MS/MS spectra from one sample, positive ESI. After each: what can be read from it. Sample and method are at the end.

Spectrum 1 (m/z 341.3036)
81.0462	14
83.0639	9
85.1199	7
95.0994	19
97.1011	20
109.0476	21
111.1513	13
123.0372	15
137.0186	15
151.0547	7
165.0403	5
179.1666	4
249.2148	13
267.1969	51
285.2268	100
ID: Tentative composition C21H41O3+. Some main peaks are unassigned, so the spectrum may be mixed. RT 61.7 min.

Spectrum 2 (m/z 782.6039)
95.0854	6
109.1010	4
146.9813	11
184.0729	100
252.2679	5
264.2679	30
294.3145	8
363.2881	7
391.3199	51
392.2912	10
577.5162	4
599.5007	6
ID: Tentative composition C45H85NO7P+. Estimated probability 0.77. RT 61.7 min.
Peak formulas, by exact mass: 95.0854 C7H11+; 109.1010 C8H13+; 184.0729 C5H15NO4P+; 252.2679 C17H34N+; 264.2679 C18H34N+; 294.3145 C20H40N+; 363.2881 C23H39O3+; 391.3199 C25H43O3+; 392.2912 C20H43NO4P+; 577.5162 C37H69O4+; 599.5007 C39H67O4+

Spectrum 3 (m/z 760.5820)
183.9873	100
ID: The ion is C42H83NO8P+. RT 61.8 min.

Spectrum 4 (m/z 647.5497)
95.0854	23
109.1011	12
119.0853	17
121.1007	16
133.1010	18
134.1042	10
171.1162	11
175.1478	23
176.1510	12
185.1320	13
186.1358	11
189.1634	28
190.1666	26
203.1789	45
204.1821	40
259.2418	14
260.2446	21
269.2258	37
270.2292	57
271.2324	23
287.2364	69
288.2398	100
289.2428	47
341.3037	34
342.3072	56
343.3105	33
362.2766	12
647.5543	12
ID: By mass alone: 171.1162 C13H15+, 133.1010 C10H13+, 121.1007 C9H13+, 119.0853 C9H11+, 109.1011 C8H13+, 95.0854 C7H11+. No confident formula. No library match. RT 61.8 min.

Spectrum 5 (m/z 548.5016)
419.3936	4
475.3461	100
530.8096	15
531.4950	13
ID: Tentative composition C35H66NO3+. A better scan would help confirm this. Some main peaks are unassigned, so the spectrum may be mixed. RT 62.1 min.

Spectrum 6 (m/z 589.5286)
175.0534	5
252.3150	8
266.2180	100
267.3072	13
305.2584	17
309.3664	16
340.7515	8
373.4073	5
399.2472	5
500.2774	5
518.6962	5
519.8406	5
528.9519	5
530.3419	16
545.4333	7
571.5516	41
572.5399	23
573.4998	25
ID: Tentative composition C37H69N2O3+. Another ion of the same compound would help confirm this. RT 62.1 min.

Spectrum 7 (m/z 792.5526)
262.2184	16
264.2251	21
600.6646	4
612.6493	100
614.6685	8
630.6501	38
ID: The ion is C45H79NO8P+. A better scan would help confirm this. Some main peaks are unassigned, so the spectrum may be mixed. RT 62.4 min.

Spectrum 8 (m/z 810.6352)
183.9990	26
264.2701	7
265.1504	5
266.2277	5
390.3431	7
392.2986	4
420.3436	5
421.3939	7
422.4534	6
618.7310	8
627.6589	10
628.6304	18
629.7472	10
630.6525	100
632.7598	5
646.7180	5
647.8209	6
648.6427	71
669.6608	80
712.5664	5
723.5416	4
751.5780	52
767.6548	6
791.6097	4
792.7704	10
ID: Tentative composition C47H89NO7P+. A better scan would help confirm this. RT 62.4 min.

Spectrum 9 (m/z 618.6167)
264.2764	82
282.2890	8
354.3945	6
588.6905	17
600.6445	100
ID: Tentative composition C41H80NO2+. Some main peaks are unassigned, so the spectrum may be mixed. RT 62.5 min.

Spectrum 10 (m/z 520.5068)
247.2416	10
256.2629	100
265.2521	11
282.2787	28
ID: Tentatively N-hexadecanoyloctadec-9-enamide, CCCCCCCCC=CCCCCCCCC(=O)NC(=O)CCCCCCCCCCCCCCC or a related isomer (C34H65NO2, [M+H]+). Estimated probability 0.61. RT 62.5 min.
Peak formulas, by exact mass: 247.2416 C18H31+; 256.2629 C16H34NO+; 265.2521 C18H33O+; 282.2787 C18H36NO+
Structure candidates for C34H65NO2 [M+H]+, most likely first: N-hexadecanoyloctadec-9-enamide, CCCCCCCCC=CCCCCCCCC(=O)NC(=O)CCCCCCCCCCCCCCC (61%); none of these (39%)

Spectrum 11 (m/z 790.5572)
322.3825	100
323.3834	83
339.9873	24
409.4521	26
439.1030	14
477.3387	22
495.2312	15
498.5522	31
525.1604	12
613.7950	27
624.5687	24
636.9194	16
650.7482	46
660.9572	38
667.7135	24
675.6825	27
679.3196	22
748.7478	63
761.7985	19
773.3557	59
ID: The ion is C42H81NO10P+. A better scan would help confirm this. Some main peaks are unassigned, so the spectrum may be mixed. RT 62.5 min.

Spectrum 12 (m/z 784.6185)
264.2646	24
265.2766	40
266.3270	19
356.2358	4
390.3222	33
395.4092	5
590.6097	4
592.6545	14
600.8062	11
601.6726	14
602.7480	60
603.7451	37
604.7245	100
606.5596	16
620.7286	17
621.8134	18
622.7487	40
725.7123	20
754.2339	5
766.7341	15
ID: Tentative composition C45H87NO7P+. Some main peaks are unassigned, so the spectrum may be mixed. RT 62.6 min.

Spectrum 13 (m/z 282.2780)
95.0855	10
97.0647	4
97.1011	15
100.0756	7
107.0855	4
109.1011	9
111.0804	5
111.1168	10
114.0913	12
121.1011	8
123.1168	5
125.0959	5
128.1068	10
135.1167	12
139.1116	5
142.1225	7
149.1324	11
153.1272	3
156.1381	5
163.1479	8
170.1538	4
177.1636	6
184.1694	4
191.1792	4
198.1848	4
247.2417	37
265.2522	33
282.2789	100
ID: Tentatively the lipid FA 18:1 amide (C18H35NO, [M+H]+). Estimated probability 0.53. RT 62.6 min.
Peak formulas, by exact mass: 95.0855 C7H11+; 97.0647 C6H9O+; 97.1011 C7H13+; 100.0756 C5H10NO+; 107.0855 C8H11+; 109.1011 C8H13+; 111.0804 C7H11O+; 111.1168 C8H15+; 114.0913 C6H12NO+; 121.1011 C9H13+; 123.1168 C9H15+; 125.0959 C8H13O+; 128.1068 C7H14NO+; 135.1167 C10H15+; 139.1116 C9H15O+; 142.1225 C8H16NO+; 149.1324 C11H17+; 153.1272 C10H17O+; 156.1381 C9H18NO+; 170.1538 C10H20NO+; 184.1694 C11H22NO+ (loss of C7H14); 198.1848 C12H24NO+ (loss of C6H12); 247.2417 C18H31+ (loss of H2O + NH3); 265.2522 C18H33O+ (loss of NH3); 282.2789 C18H36NO+ (precursor)

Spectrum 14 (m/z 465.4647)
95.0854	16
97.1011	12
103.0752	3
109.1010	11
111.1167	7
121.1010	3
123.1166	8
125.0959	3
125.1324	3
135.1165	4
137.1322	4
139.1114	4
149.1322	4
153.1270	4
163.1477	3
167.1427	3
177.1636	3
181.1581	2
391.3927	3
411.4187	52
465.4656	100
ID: Formula candidates: C31H61O2+, score 0.90. Assuming C31H61O2+: main product ions: 411.4187 C27H55O2+, 391.3927 C27H51O+, 181.1581 C12H21O+, 177.1636 C13H21+, 167.1427 C11H19O+, 163.1477 C12H19+, 153.1270 C10H17O+, 149.1322 C11H17+, 139.1114 C9H15O+, 137.1322 C10H17+, 135.1165 C10H15+, 125.1324 C9H17+, 125.0959 C8H13O+, 123.1166 C9H15+, 121.1010 C9H13+, 111.1167 C8H15+, 109.1010 C8H13+, 103.0752 C5H11O2+, 97.1011 C7H13+, 95.0854 C7H11+. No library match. RT 62.7 min.

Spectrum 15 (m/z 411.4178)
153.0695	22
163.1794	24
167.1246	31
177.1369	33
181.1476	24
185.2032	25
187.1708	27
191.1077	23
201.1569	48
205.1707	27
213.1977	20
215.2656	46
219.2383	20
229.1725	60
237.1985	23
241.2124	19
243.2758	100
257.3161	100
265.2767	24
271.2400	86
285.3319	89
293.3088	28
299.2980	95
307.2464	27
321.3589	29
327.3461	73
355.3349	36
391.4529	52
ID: Tentative composition C27H55O2+. A better scan would help confirm this. Some main peaks are unassigned, so the spectrum may be mixed. RT 62.7 min.

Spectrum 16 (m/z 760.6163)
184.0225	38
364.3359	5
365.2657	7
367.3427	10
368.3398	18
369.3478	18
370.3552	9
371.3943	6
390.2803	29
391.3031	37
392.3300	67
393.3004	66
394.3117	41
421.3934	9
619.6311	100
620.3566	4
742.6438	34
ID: Ion C43H87NO7P+, likely [M+H]+ of C43H86NO7P; structure open. A better scan would help confirm this. Estimated probability 0.84. RT 62.8 min.
Peak formulas, by exact mass: 393.3004 C24H41O4+; 394.3117 C27H40NO+

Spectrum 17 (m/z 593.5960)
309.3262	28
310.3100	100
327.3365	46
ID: Likely CCCCCCCCCCCCCCCCCC(=O)NCCNC(=O)CCCCCCCCCCCCCCCCC or a close isomer (C38H76N2O2, [M+H]+). Class: Fatty Acyls. Estimated probability 0.75. RT 62.8 min.
Peak formulas, by exact mass: 309.3262 C20H41N2+; 310.3100 C20H40NO+; 327.3365 C20H43N2O+
Structure candidates for C38H76N2O2 [M+H]+, most likely first: CCCCCCCCCCCCCCCCCC(=O)NCCNC(=O)CCCCCCCCCCCCCCCCC (75%); none of these (25%)

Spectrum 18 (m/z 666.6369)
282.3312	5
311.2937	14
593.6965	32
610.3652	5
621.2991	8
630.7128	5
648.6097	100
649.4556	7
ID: Tentative composition C42H84NO4+. RT 62.9 min.

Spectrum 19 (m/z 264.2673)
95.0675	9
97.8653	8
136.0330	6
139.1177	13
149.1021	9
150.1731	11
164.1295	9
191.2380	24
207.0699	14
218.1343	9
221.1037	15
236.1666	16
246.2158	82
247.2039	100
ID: Tentative composition C18H34N+. Another ion of the same compound would help confirm this. RT 63.0 min.

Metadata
Organism: Mus musculus
Instrument: LTQ Orbitrap Velos
Preparation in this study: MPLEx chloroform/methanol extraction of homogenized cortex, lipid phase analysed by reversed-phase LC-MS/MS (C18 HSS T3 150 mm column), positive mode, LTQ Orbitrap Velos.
Treatment: wild-type West Nile virus
Extract: MPLEx chloroform/methanol, lipid phase
Time: 1 days
Material: brain cortex
Strain: C57BL/6J
Method: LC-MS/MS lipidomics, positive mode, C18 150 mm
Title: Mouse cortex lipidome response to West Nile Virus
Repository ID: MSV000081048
